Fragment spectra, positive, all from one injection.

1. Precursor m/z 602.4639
105.065 [68] / 121.060 [113] / 133.085 [55] / 261.221 [82] = C18H29O+ / 291.227 [75] / 293.177 [216] = C17H25O4+ / 301.250 [83] = C21H33O+ / 305.246 [640] = C20H33O2+ / 306.251 [123] / 311.185 [999] = C17H27O5+ / 312.187 [180] / 325.202 [70] = C18H29O5+ / 345.277 [272] / 346.279 [70] / 349.265 [93] / 369.229 [61] / 451.340 [363] / 452.346 [102] / 509.375 [81] / 585.437 [632] = C33H61O8+ / 586.434 [234] = C32H60NO8+ / 602.458 [448] = C33H64NO8+ precursor
Result: Ion formula probably C33H64NO8+. (p = 0.65). tR 1794 s.

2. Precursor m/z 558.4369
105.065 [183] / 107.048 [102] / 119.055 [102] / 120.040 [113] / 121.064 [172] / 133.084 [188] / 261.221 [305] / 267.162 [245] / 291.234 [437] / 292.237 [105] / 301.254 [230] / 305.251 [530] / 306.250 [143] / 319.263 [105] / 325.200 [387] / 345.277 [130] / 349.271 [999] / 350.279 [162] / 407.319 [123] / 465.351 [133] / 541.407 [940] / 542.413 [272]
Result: Mass differences fit NH3 to 541.407. By mass alone: 105.065 C3H9N2O2+. tR 1806 s.

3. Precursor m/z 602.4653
121.062 [220] / 133.085 [204] / 135.081 [124] = C9H11O+ / 267.159 [176] = C15H23O4+ / 287.238 [120] = C20H31O+ / 291.232 [251] = C19H31O2+ / 293.172 [197] = C17H25O4+ / 301.250 [112] = C21H33O+ / 305.247 [685] = C20H33O2+ / 306.251 [162] / 311.186 [999] = C17H27O5+ / 312.190 [182] / 325.200 [267] = C18H29O5+ / 335.258 [327] / 345.277 [255] / 393.301 [114] / 451.339 [462] / 452.348 [164] / 509.380 [117] = C30H53O6+ / 585.435 [852] = C33H61O8+ / 586.438 [357] / 602.462 [589] = C33H64NO8+ precursor
Result: Ion formula probably C33H64NO8+. (p = 0.65). tR 1809 s.

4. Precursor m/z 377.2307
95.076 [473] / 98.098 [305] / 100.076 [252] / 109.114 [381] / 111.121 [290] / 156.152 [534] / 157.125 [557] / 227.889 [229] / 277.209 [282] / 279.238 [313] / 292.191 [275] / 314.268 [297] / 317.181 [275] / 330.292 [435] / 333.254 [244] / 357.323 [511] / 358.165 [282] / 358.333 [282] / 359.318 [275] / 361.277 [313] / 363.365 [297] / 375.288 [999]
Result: By mass alone: 98.098 C6H12N+. tR 1809 s.

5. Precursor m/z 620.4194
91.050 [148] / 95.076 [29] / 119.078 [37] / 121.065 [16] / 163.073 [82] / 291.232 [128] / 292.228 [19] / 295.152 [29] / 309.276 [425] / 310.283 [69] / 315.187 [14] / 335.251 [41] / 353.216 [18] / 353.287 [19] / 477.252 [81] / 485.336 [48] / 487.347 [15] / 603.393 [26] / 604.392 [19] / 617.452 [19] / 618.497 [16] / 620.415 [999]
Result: Unknown. tR 1821 s.

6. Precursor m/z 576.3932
91.048 [313] / 97.060 [69] / 115.068 [84] / 117.079 [170] / 163.075 [196] = C10H11O2+ / 283.266 [57] = C18H35O2+ / 291.228 [427] / 292.221 [92] / 309.268 [216] / 315.194 [72] = C20H27O3+ / 335.256 [54] = C21H35O3+ / 349.258 [121] = C18H37O6+ / 367.272 [112] = C18H39O7+ / 407.307 [178] / 425.313 [123] / 426.337 [53] = C28H44NO2+ / 433.216 [158] / 441.320 [147] / 465.342 [130] = C31H45O3+ / 483.347 [52] = C31H47O4+ / 574.527 [81] / 576.387 [999] = C33H54NO7+ precursor
Result: Ion formula probably C33H54NO7+. This scan alone may not settle the call. (p = 0.79). tR 1828 s.

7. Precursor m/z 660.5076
261.221 [87] = C18H29O+ / 291.227 [74] / 293.176 [164] = C17H25O4+ / 301.257 [82] / 305.248 [325] = C20H33O2+ / 306.245 [100] = C19H32NO2+ / 311.188 [827] = C17H27O5+ / 312.185 [153] / 345.285 [160] / 346.282 [103] / 369.227 [106] / 451.343 [486] / 452.345 [145] / 459.285 [108] / 469.363 [108] / 509.390 [150] / 527.382 [75] / 643.480 [554] = C36H67O9+ / 644.478 [217] = C35H66NO9+ / 645.472 [89] / 658.490 [194] / 660.498 [999] = C36H70NO9+ precursor
Result: Ion formula probably C36H70NO9+. (p = 0.59). tR 1834 s.

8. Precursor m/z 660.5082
121.065 [87] = C8H9O+ / 133.084 [59] / 261.223 [56] = C18H29O+ / 267.161 [57] = C15H23O4+ / 291.230 [55] = C19H31O2+ / 293.174 [168] = C17H25O4+ / 301.247 [53] / 305.247 [370] = C20H33O2+ / 306.250 [84] / 311.185 [692] = C17H27O5+ / 312.187 [135] / 325.203 [115] = C18H29O5+ / 335.257 [109] = C21H35O3+ / 345.280 [177] = C23H37O2+ / 369.234 [59] / 451.340 [501] / 452.347 [136] / 509.382 [162] / 510.385 [76] / 643.475 [410] = C36H67O9+ / 644.482 [203] / 660.504 [999] = C36H70NO9+ precursor
Result: Ion formula probably C36H70NO9+. (p = 0.59). tR 1854 s.

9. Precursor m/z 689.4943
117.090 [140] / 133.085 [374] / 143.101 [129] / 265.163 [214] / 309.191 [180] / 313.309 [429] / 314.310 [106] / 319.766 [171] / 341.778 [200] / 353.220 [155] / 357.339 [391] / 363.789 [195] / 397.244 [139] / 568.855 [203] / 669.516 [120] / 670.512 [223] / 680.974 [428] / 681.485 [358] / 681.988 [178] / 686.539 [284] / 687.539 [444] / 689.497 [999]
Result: Ion formula probably C36H74KO9+. tR 1896 s.

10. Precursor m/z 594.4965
145.122 [999] = C8H17O2+ / 146.128 [59] / 147.105 [32] / 289.236 [226] = C16H33O4+ / 290.249 [36] / 293.246 [22] / 299.310 [33] / 337.325 [21] / 361.294 [113] = C20H41O5+ / 371.224 [31] / 413.370 [19] / 425.337 [20] / 433.350 [29] / 505.437 [25] / 558.460 [19] / 563.521 [22] / 575.447 [36] / 577.467 [93] = C32H65O8+ / 578.470 [33] / 581.455 [84] / 591.557 [20] / 592.553 [43]
Result: Likely formula C32H64O8 ([M+NH4]+, ion C32H68NO8+). Class: Organooxygen compounds. (p = 0.87). tR 1910 s.
Possible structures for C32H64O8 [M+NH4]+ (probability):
1,6,11,16,21,26,31,36-octaoxacyclotetracontane, C1CCOCCCCOCCCCOCCCCOCCCCOCCCCOCCCCOCCCCOC1 (38%)
other (62%)

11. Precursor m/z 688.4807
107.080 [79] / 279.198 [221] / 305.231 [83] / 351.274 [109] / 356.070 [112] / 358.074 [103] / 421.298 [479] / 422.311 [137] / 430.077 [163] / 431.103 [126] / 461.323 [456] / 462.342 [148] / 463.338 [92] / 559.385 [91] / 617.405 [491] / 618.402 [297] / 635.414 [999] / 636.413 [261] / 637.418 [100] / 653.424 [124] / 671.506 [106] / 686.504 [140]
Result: Ranked ion formulas (unconfirmed): C40H66NO8+ 0.17. tR 1964 s.

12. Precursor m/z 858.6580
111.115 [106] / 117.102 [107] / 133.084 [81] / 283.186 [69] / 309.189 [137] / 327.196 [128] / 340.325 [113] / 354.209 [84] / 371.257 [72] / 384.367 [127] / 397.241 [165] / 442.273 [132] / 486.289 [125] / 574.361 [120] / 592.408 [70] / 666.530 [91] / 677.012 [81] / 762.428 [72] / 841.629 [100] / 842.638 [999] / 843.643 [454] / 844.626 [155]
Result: Mass differences fit NH3 to 841.629. By mass alone: 117.102 C5H13N2O+, 111.115 C8H15+. tR 1966 s.

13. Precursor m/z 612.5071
133.086 [43] / 269.287 [14] / 283.175 [29] / 309.190 [22] / 313.308 [232] = C20H41O2+ / 314.312 [43] / 327.203 [22] / 353.219 [23] / 357.337 [135] / 358.338 [42] / 371.227 [292] = C16H35O9+ / 372.229 [49] / 419.371 [15] / 463.400 [15] / 507.431 [49] = C28H59O7+ / 508.426 [21] / 551.450 [51] = C30H63O8+ / 595.477 [999] = C32H67O9+ / 596.478 [361] / 597.482 [89] / 598.477 [17] / 612.504 [656] = C32H70NO9+ precursor
Result: Ion formula probably C32H70NO9+. (p = 0.81). tR 1978 s.

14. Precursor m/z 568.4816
133.080 [43] / 269.271 [22] / 270.284 [15] / 283.173 [22] / 313.307 [264] / 314.308 [41] / 327.203 [279] = C14H31O8+ / 328.207 [67] / 329.200 [17] / 357.338 [176] / 358.339 [49] / 371.222 [51] / 372.236 [22] / 419.370 [16] / 463.415 [31] / 507.432 [52] = C28H59O7+ / 508.425 [39] / 551.449 [999] = C30H63O8+ / 552.451 [310] / 553.463 [62] / 566.554 [28] / 568.483 [239] = C30H66NO8+ precursor
Result: Tentatively CCCCCCCCCCCCCCCCOCCOCCOCCOCCOCCOCCOCCO or a related isomer (C30H62O8, [M+NH4]+). (p = 0.51). tR 1979 s.
Possible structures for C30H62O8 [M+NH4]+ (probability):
CCCCCCCCCCCCCCCCOCCOCCOCCOCCOCCOCCOCCO (51%)
CCCCCCCCC(CCCCCC)COCCOCCOCCOCCOCCOCCOCCO (4%)
other (45%)

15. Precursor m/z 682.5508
97.096 [21] / 111.118 [14] / 117.087 [21] / 133.091 [17] / 309.196 [24] / 327.209 [13] / 339.324 [88] = C22H43O2+ / 340.332 [28] / 353.213 [24] / 371.238 [44] / 383.350 [115] / 384.361 [26] / 415.258 [151] = C18H39O10+ / 416.259 [34] / 427.375 [17] / 577.454 [34] / 578.457 [17] / 621.486 [24] / 665.516 [639] = C36H73O10+ / 666.522 [289] / 667.519 [77] / 682.545 [999] = C36H76NO10+ precursor
Result: Ion formula probably C36H76NO10+. (p = 0.84). tR 1986 s.

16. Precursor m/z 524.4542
111.124 [20] / 117.091 [28] / 133.085 [90] / 177.107 [22] / 269.287 [23] / 283.176 [488] = C12H27O7+ / 284.178 [55] / 313.313 [187] / 314.303 [65] / 327.196 [51] / 357.344 [73] / 358.340 [24] / 375.352 [21] / 419.373 [55] = C24H51O5+ / 420.383 [25] / 463.406 [81] / 464.393 [37] / 507.422 [999] = C28H59O7+ / 508.429 [298] / 509.431 [50] / 522.587 [58] / 524.454 [64] = C28H62NO7+ precursor
Result: Tentatively CCCCCCCCCCCCCCCCOCCOCCOCCOCCOCCOCCO or a related isomer (C28H58O7, [M+NH4]+). Class: Organooxygen compounds. (p = 0.51). tR 1987 s.
Possible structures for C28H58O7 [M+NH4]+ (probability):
CCCCCCCCCCCCCCCCOCCOCCOCCOCCOCCOCCO (51%)
other (49%)

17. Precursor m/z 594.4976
95.080 [27] / 97.098 [28] / 109.102 [19] / 111.115 [16] / 133.084 [47] / 277.293 [19] / 283.172 [45] / 295.297 [21] / 309.200 [23] / 327.201 [371] = C14H31O8+ / 328.204 [47] / 339.331 [144] / 340.329 [44] / 383.354 [125] / 384.353 [40] / 489.415 [49] = C28H57O6+ / 490.422 [18] / 533.441 [42] = C30H61O7+ / 577.468 [999] = C32H65O8+ / 578.469 [407] / 579.470 [109] / 594.490 [254] = C32H68NO8+ precursor
Result: Ion formula probably C32H68NO8+. (p = 0.71). tR 1990 s.

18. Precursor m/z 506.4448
95.083 [168] / 107.113 [78] / 109.101 [154] = C8H13+ / 313.292 [75] / 337.177 [58] / 339.323 [102] / 340.351 [58] / 383.355 [80] / 424.142 [106] / 444.142 [63] / 445.378 [216] / 446.377 [75] / 460.178 [95] / 461.292 [96] / 463.360 [66] / 466.181 [68] / 489.419 [999] = C28H57O6+ / 490.424 [271] / 491.405 [66] / 502.737 [95] / 503.609 [66] / 504.436 [189]
Result: Ion formula probably C28H60NO6+. This scan alone may not settle the call. (p = 0.80). tR 1994 s.

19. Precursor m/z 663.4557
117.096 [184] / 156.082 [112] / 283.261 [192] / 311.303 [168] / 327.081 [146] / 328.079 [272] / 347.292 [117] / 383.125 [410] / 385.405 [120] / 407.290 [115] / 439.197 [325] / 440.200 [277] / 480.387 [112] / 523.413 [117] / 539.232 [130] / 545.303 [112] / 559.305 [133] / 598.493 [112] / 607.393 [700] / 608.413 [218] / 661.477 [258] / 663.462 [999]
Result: Ion formula probably C42H64O4P+. tR 2027 s.

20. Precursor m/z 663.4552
291.220 [83] / 292.208 [61] / 311.291 [126] / 327.078 [491] / 331.240 [58] / 383.145 [737] = C22H24O4P+ / 384.139 [85] / 385.145 [78] / 424.171 [71] / 439.208 [405] = C26H32O4P+ / 440.213 [124] / 441.209 [59] / 495.244 [136] / 496.250 [82] / 551.334 [171] = C34H48O4P+ / 607.387 [921] = C38H56O4P+ / 607.595 [60] / 608.393 [389] / 609.405 [75] = C38H58O4P+ / 660.481 [76] / 661.658 [67] / 663.457 [999] = C42H64O4P+ precursor
Result: [M+H]+ of C42H63O4P, probably Tris(2,4-di-tert-butylphenyl)phosphate, CC(C)(C)c1ccc(OP(=O)(Oc2ccc(C(C)(C)C)cc2C(C)(C)C)Oc2ccc(C(C)(C)C)cc2C(C)(C)C)c(C(C)(C)C)c1. (p = 0.71). tR 2033 s.
Possible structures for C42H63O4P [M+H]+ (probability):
Tris(2,4-di-tert-butylphenyl)phosphate, CC(C)(C)c1ccc(OP(=O)(Oc2ccc(C(C)(C)C)cc2C(C)(C)C)Oc2ccc(C(C)(C)C)cc2C(C)(C)C)c(C(C)(C)C)c1 (71%)
other (29%)

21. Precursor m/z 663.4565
266.166 [31] / 283.254 [103] / 291.731 [31] / 327.072 [463] / 328.083 [39] / 383.139 [458] = C22H24O4P+ / 384.142 [150] / 385.136 [40] / 439.201 [346] = C26H32O4P+ / 440.207 [57] / 441.201 [55] / 495.269 [130] = C30H40O4P+ / 496.277 [88] / 551.331 [226] = C34H48O4P+ / 552.323 [93] / 607.391 [800] = C38H56O4P+ / 608.395 [296] / 608.631 [33] / 609.398 [70] / 660.544 [41] / 661.469 [55] / 663.456 [999] = C42H64O4P+ precursor
Result: [M+H]+ of C42H63O4P, probably Tris(2,4-di-tert-butylphenyl)phosphate, CC(C)(C)c1ccc(OP(=O)(Oc2ccc(C(C)(C)C)cc2C(C)(C)C)Oc2ccc(C(C)(C)C)cc2C(C)(C)C)c(C(C)(C)C)c1. Class: Organic phosphoric acids and derivatives. (p = 0.74). tR 2037 s.
Possible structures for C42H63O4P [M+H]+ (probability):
Tris(2,4-di-tert-butylphenyl)phosphate, CC(C)(C)c1ccc(OP(=O)(Oc2ccc(C(C)(C)C)cc2C(C)(C)C)Oc2ccc(C(C)(C)C)cc2C(C)(C)C)c(C(C)(C)C)c1 (74%)
other (26%)

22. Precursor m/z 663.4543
101.056 [57] / 283.255 [153] / 311.284 [71] / 327.078 [465] / 328.062 [96] / 329.071 [49] / 383.137 [469] = C22H24O4P+ / 384.155 [95] / 385.138 [70] / 386.154 [65] / 439.197 [304] / 440.206 [73] / 495.257 [197] / 496.275 [50] / 551.152 [62] / 551.332 [222] = C34H48O4P+ / 552.341 [89] / 607.391 [751] = C38H56O4P+ / 608.397 [358] / 609.402 [69] / 661.457 [80] / 663.450 [999] = C42H64O4P+ precursor
Result: [M+H]+ of C42H63O4P, probably Tris(2,4-di-tert-butylphenyl)phosphate, CC(C)(C)c1ccc(OP(=O)(Oc2ccc(C(C)(C)C)cc2C(C)(C)C)Oc2ccc(C(C)(C)C)cc2C(C)(C)C)c(C(C)(C)C)c1. (p = 0.71). tR 2039 s.
Possible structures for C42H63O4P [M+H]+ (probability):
Tris(2,4-di-tert-butylphenyl)phosphate, CC(C)(C)c1ccc(OP(=O)(Oc2ccc(C(C)(C)C)cc2C(C)(C)C)Oc2ccc(C(C)(C)C)cc2C(C)(C)C)c(C(C)(C)C)c1 (71%)
other (29%)

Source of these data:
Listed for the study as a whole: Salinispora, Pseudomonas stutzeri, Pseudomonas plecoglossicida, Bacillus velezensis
MS platform: micrOTOF-Q II
Preparation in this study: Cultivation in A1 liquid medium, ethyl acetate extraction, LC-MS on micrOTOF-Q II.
Material: culture extract
Extract: ethyl acetate
Medium: A1 liquid medium
Project: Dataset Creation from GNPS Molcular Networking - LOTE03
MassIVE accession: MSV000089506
